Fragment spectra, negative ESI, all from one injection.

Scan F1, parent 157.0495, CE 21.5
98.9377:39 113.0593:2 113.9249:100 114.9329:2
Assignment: Reads as inorganic or metal-containing ion. Confidence 0.80. The spectrum may be mixed. Elutes at 320 s.

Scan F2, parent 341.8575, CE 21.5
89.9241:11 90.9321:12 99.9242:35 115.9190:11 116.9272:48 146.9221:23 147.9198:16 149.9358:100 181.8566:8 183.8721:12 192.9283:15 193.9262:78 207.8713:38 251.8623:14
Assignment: Reads as inorganic or metal-containing ion. Confidence 0.80. The spectrum may be mixed. Elutes at 324 s.

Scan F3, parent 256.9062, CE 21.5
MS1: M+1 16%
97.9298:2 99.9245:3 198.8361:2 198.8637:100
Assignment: Reads as inorganic or metal-containing ion. A better scan would help confirm this. Confidence 0.78. Elutes at 321 s.

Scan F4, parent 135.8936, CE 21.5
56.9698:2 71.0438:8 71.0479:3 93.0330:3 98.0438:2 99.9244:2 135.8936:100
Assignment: Reads as inorganic or metal-containing ion. A better scan would help confirm this. Confidence 0.78. Elutes at 328 s.

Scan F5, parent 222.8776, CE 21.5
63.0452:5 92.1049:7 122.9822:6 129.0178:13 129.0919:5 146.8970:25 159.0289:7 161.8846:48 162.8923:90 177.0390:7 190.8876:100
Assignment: Reads as inorganic or metal-containing ion. Confidence 0.80. Elutes at 328 s.

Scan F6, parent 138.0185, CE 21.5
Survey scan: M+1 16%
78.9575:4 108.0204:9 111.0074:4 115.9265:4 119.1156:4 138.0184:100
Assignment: Reads as inorganic or metal-containing ion. A better scan would help confirm this. Confidence 0.78. Elutes at 325 s.

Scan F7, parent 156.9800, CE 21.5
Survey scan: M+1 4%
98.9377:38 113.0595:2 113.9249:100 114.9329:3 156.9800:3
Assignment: Reads as inorganic or metal-containing ion. Confidence 0.80. Elutes at 327 s.

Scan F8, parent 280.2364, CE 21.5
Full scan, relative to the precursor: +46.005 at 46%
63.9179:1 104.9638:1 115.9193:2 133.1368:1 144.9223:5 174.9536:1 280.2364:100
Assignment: Ion formula probably C18H31O2-. What was isolated is the M+1 isotope of that ion. Elutes at 323 s.

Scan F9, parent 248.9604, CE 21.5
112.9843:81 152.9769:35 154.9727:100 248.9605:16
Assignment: Reads as inorganic or metal-containing ion. Confidence 0.80. Elutes at 322 s.

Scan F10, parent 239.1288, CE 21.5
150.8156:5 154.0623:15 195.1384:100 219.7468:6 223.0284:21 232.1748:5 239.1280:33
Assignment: Likely formula C13H20O4 ([M-H]-, ion C13H19O4-). A better scan would help confirm this. Confidence 0.90. Elutes at 323 s.
Annotated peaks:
- m/z 239.1280 precursor
- m/z 195.1384 C12H19O2- (loss of CO2)
Candidates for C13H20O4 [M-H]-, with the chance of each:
- CC(C)CC(=O)C1=C(O)C(CC(C)C)OC1=O 0.06
- CC(C)(C)C(=O)C1(O)OC(=O)C=C1C(C)(C)C (in silico) 0.05
- something else 0.89

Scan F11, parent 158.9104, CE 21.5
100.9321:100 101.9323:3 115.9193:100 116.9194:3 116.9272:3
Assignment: Reads as inorganic or metal-containing ion. Confidence 0.80. The spectrum may be mixed. Elutes at 328 s.

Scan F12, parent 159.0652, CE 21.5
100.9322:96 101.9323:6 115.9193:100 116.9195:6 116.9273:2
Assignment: Reads as inorganic or metal-containing ion. Confidence 0.80. The spectrum may be mixed. Elutes at 327 s.

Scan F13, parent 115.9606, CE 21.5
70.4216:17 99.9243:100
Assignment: Reads as inorganic or metal-containing ion. A better scan would help confirm this. Confidence 0.78. The spectrum may be mixed. Elutes at 317 s.

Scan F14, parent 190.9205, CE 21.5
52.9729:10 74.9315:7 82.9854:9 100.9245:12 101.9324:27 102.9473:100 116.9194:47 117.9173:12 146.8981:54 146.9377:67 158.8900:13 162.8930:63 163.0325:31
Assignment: Reads as inorganic or metal-containing ion. Confidence 0.80. The spectrum may be mixed. Elutes at 319 s.

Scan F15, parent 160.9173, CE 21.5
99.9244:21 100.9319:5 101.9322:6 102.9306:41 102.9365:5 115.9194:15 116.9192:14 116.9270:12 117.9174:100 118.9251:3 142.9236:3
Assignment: Reads as inorganic or metal-containing ion. Confidence 0.80. The spectrum may be mixed. Elutes at 326 s.

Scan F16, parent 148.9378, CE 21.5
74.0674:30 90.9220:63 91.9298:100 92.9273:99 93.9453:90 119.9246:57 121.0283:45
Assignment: Reads as inorganic or metal-containing ion. Confidence 0.80. The spectrum may be mixed. Elutes at 317 s.

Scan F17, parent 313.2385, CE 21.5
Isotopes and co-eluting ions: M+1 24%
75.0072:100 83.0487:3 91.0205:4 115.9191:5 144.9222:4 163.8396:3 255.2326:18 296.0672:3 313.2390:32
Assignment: Likely formula C18H34O4 ([M-H]-, ion C18H33O4-). Some main peaks are unassigned, so the spectrum may be mixed. Elutes at 323 s.

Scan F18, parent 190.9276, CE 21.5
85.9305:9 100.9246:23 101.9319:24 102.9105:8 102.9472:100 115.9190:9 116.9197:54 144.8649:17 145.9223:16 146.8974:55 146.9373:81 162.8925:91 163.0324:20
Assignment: Reads as inorganic or metal-containing ion. Confidence 0.80. The spectrum may be mixed. Elutes at 319 s.

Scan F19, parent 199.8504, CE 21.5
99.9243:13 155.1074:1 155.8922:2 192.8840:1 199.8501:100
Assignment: Reads as inorganic or metal-containing ion. Confidence 0.65. Elutes at 327 s.

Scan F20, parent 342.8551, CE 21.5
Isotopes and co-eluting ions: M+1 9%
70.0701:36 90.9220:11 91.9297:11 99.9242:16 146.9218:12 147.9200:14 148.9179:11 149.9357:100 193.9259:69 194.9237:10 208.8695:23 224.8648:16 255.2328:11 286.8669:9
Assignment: Reads as inorganic or metal-containing ion. Confidence 0.80. Elutes at 321 s.

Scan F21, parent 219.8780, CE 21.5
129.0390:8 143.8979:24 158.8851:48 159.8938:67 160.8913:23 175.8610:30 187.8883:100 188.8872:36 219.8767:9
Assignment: Reads as inorganic or metal-containing ion. Confidence 0.80. The spectrum may be mixed. Elutes at 323 s.

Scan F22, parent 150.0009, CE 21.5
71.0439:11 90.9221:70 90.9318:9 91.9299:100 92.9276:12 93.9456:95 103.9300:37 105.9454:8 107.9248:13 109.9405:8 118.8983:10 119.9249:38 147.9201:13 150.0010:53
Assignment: Reads as inorganic or metal-containing ion. Confidence 0.80. The spectrum may be mixed. Elutes at 317 s.

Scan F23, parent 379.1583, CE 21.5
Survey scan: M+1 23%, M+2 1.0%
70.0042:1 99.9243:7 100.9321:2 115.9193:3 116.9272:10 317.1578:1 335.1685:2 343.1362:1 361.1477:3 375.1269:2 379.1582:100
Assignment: Losses from the precursor: H2O to 361.1477, CO2 to 335.1685. Elutes at 329 s.

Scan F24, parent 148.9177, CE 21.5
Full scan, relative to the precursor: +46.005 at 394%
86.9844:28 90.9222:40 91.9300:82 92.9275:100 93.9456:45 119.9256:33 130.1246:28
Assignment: Reads as inorganic or metal-containing ion. Confidence 0.80. Elutes at 323 s.

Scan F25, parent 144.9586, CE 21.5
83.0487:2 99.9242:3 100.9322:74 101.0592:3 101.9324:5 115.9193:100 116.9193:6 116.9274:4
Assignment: Reads as inorganic or metal-containing ion. Confidence 0.80. The spectrum may be mixed. Elutes at 327 s.

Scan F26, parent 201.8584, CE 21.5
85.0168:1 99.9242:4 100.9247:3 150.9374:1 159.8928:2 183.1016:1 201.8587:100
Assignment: Reads as inorganic or metal-containing ion. Confidence 0.80. Elutes at 320 s.

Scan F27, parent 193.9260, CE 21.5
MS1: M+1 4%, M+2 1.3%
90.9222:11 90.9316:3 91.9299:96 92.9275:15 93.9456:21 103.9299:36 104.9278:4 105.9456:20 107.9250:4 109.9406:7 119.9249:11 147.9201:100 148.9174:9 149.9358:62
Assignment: Reads as inorganic or metal-containing ion. Confidence 0.80. Elutes at 325 s.

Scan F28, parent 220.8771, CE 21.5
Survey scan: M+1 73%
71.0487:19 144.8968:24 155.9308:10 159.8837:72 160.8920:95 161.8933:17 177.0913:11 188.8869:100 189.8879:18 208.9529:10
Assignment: Reads as inorganic or metal-containing ion. Confidence 0.80. Elutes at 325 s.

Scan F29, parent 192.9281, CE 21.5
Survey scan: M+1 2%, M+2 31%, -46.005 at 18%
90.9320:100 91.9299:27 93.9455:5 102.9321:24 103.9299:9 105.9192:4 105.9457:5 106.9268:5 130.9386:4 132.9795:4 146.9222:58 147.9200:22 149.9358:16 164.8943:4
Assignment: Reads as inorganic or metal-containing ion. Confidence 0.80. Elutes at 326 s.

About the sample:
Sample origin: Solanum lycopersicum
MS platform: Thermo Q Exactive Plus Orbitrap
Strain: Moneymaker
Material: roots
Method: C30 reversed phase, negative mode
Extract: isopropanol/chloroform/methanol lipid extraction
Treatment: hypoxia (48 h waterlogging)
Run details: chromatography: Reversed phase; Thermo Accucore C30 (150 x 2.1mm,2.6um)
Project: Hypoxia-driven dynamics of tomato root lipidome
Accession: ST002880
